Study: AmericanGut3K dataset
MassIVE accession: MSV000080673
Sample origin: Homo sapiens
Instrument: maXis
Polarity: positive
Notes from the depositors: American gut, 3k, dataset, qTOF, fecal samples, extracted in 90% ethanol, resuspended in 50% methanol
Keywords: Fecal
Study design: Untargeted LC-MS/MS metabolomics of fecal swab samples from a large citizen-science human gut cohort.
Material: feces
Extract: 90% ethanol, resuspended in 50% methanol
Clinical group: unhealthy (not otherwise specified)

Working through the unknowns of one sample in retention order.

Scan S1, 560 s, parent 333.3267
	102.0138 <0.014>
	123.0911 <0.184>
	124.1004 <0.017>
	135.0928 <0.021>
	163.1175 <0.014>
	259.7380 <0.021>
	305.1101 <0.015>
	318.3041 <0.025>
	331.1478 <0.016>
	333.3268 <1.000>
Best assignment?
C22H41N2+; most likely C22H40N2 as [M+H]+. No structure assigned.
Assigned peaks: 333.3268 C22H41N2+ precursor; 123.0911 C7H11N2+

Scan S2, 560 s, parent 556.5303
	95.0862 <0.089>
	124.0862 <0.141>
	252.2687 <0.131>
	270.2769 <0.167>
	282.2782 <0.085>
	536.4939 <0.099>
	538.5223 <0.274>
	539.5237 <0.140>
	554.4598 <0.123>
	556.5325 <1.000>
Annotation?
Fragments with one fitting formula: 124.0862 C6H10N3+.

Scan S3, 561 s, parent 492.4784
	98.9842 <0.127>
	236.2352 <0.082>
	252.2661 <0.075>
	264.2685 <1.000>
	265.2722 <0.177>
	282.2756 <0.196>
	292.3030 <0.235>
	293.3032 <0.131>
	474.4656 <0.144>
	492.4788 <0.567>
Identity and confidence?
Composition C32H62NO2+; not identified further. This scan alone may not settle the call.
Assigned peaks: 492.4788 C32H62NO2+ precursor; 474.4656 C32H60NO+ (loss of H2O); 264.2685 C18H34N+

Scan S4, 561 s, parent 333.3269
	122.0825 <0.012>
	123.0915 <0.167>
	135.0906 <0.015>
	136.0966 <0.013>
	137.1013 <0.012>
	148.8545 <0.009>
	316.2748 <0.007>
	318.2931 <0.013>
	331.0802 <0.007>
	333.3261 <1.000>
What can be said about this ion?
Composition C22H41N2+; not identified further. This scan alone may not settle the call.
Assigned peaks: 333.3261 C22H41N2+ precursor; 135.0906 C8H11N2+ (loss of C14H30); 123.0915 C7H11N2+

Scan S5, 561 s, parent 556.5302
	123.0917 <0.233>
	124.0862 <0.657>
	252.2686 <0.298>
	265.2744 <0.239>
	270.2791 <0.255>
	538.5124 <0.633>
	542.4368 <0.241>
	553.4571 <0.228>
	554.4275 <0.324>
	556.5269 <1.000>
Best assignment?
C34H70NO4+; most likely C34H69NO4 as [M+H]+. No structure assigned.

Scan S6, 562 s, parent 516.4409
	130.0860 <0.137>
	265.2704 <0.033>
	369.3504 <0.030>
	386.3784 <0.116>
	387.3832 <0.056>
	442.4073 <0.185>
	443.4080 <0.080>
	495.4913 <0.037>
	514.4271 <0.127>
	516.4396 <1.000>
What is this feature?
Fragments with one fitting formula: 130.0860 C6H12NO2+.

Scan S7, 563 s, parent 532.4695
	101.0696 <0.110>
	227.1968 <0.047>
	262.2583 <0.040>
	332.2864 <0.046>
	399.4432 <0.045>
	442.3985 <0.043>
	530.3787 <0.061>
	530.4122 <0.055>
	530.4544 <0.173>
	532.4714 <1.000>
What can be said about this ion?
Tentative composition C32H63NNaO3+. This scan alone may not settle the call.

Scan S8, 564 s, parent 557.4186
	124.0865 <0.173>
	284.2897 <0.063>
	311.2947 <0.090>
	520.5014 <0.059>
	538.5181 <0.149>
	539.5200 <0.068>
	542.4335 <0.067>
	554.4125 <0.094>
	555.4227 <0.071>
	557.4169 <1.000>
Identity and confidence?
Fragments with one fitting formula: 124.0865 C6H10N3+.
